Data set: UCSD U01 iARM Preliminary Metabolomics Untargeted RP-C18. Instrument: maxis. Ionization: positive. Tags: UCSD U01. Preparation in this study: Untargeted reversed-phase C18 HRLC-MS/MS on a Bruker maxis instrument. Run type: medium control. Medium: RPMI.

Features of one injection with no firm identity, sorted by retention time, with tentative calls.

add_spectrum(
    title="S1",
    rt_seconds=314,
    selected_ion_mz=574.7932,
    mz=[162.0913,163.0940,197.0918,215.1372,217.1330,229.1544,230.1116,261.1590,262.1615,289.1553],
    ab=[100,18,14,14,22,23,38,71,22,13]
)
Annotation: Not annotated.

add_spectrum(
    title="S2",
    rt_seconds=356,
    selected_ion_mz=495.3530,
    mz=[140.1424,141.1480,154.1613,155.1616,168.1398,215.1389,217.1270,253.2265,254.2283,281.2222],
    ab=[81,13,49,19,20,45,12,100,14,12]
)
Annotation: Low-mass fragments fit 154.1613 C10H20N+, 140.1424 C9H18N+.

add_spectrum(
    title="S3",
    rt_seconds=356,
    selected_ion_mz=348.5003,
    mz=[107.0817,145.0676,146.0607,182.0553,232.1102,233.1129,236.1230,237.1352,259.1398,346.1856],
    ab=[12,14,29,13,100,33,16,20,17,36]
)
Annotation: No annotation.

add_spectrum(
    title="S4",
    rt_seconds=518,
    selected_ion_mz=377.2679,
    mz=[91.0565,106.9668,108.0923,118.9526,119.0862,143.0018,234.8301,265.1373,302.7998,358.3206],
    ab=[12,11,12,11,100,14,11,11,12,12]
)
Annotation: Tentative composition C23H37O4+. Some main peaks are unassigned, so the spectrum may be mixed.

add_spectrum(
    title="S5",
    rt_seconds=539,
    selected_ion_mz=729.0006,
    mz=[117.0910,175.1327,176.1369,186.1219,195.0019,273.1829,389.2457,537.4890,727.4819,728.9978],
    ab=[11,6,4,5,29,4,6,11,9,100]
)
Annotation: Not annotated.

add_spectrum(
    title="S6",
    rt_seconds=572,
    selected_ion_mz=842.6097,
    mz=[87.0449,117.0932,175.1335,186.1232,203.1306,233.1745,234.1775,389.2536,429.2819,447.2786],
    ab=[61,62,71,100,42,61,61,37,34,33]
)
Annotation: Low-mass fragments fit 117.0932 C6H13O2+, 87.0449 C4H7O2+.
